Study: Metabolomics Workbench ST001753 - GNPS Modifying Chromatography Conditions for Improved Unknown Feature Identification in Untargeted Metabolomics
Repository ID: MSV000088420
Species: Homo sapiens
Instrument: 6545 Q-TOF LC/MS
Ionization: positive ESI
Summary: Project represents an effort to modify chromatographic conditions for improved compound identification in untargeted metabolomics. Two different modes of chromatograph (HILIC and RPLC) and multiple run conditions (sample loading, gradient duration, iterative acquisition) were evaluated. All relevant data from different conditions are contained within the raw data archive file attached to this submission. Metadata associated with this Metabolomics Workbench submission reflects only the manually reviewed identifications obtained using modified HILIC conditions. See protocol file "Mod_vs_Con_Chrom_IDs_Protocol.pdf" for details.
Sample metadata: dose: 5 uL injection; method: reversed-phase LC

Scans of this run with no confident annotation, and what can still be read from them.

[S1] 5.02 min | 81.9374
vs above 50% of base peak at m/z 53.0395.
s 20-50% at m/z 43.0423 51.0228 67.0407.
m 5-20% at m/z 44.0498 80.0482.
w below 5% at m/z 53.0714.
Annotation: No annotation.

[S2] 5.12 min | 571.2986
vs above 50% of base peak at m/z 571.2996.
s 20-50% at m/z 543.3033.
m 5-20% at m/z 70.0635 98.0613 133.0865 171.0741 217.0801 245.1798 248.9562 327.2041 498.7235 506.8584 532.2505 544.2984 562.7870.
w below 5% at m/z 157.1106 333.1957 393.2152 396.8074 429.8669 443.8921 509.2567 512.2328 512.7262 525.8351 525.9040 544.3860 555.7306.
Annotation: Small ions: 70.0635 C4H8N+.

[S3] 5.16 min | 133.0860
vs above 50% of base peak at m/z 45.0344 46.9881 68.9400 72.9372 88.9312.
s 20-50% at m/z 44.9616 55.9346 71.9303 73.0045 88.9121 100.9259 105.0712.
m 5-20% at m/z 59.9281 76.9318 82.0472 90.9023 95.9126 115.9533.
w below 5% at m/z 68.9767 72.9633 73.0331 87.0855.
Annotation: Best ion formula, uncertain: C6H13O3+. Some main peaks are unassigned, so the spectrum may be mixed.

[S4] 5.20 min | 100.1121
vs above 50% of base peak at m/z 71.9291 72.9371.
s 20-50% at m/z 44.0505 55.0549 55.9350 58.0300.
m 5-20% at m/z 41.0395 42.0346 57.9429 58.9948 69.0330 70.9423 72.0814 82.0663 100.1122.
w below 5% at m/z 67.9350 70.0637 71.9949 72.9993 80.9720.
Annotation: Ion C6H14N+, likely [M+H]+ of C6H13N; structure open. Some main peaks are unassigned, so the spectrum may be mixed.

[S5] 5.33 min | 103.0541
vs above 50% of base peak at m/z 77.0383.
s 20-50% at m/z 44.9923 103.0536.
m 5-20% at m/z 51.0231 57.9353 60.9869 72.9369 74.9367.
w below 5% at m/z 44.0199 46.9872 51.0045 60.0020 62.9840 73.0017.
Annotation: Best ion formula, uncertain: C8H7+. This ion alone may not settle the call.
Peak formulas, by exact mass: m/z 51.0231 C4H3+; m/z 77.0383 C6H5+; m/z 103.0536 precursor

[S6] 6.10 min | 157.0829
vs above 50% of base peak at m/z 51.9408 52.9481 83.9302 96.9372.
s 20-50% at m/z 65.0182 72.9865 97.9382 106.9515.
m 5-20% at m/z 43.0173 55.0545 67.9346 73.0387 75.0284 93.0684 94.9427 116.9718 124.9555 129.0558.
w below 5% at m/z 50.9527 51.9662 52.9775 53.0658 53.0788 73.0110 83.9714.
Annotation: Likely inorganic or metal-containing ion.

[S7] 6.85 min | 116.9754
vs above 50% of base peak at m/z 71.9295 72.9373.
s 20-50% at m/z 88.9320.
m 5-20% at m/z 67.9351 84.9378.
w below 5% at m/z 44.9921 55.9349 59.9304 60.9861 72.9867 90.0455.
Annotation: Likely inorganic or metal-containing ion.

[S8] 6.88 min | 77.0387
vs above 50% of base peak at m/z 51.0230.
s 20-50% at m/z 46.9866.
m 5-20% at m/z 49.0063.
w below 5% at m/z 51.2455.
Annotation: Best ion formula, uncertain: C6H5+.
Peak formulas, by exact mass: m/z 49.0063 C4H+; m/z 51.0230 C4H3+

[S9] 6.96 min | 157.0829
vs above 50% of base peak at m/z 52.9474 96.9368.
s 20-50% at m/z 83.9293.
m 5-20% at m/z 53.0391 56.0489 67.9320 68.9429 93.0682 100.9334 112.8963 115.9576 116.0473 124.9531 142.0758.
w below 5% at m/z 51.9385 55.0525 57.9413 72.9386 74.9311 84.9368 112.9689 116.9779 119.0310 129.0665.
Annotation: Likely inorganic or metal-containing ion.

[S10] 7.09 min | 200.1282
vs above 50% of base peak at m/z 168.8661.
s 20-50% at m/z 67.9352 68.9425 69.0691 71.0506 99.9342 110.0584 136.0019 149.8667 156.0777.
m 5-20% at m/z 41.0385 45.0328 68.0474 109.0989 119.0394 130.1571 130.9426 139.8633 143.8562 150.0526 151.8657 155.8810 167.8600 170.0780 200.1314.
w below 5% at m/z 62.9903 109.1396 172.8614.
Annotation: Ion C10H18NO3+, likely [M+H]+ of C10H17NO3; structure open. Some main peaks are unassigned, so the spectrum may be mixed.

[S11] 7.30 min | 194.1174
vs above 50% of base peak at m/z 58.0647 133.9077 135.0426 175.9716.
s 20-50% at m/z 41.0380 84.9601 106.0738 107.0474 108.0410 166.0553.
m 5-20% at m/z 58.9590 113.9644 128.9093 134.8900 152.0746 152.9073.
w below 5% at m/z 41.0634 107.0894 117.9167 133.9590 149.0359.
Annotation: Ion C11H16NO2+, likely [M+H]+ of C11H15NO2; structure open. Some main peaks are unassigned, so the spectrum may be mixed.

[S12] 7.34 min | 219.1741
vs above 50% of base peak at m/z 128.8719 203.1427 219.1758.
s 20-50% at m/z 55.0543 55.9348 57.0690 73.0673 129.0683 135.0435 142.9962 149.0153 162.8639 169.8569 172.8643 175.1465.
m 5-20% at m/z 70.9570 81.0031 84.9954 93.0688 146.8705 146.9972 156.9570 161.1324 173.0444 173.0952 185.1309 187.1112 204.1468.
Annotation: Small ions: 161.1324 C12H17+, 93.0688 C7H9+, 57.0690 C4H9+, 55.0543 C4H7+.

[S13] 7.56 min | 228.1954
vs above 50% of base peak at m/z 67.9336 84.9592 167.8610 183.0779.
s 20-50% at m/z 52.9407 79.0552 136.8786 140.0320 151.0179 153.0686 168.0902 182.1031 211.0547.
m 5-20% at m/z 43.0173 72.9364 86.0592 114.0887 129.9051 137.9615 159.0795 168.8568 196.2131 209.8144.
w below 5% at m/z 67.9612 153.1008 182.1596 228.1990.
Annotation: Best ion formula, uncertain: C13H26NO2+. Some main peaks are unassigned, so the spectrum may be mixed.

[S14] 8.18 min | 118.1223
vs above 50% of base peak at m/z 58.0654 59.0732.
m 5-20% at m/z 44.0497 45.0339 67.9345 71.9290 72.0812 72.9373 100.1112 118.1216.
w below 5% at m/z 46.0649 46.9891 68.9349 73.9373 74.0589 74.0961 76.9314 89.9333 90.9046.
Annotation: Tentatively N,N-Diethylethanolamine, CCN(CC)CCO or a related isomer (C6H15NO, [M+H]+). Likely class: Organonitrogen compounds.
Possible structures for C6H15NO [M+H]+ (probability): N,N-Diethylethanolamine, CCN(CC)CCO (40%); not listed (60%)
Peak formulas, by exact mass: m/z 44.0497 C2H6N+; m/z 45.0339 C2H5O+; m/z 58.0654 C3H8N+; m/z 72.0812 C4H10N+; m/z 74.0961 C4H12N+; m/z 100.1112 C6H14N+; m/z 118.1216 precursor

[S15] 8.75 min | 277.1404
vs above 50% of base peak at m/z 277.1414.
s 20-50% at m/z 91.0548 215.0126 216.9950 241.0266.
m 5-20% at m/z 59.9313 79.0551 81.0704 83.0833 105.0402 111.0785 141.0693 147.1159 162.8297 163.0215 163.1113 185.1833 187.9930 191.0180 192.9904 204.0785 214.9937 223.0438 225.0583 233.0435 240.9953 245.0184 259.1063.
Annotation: Ion formula C14H22NaO4+; adduct and structure open. This ion alone may not settle the call.
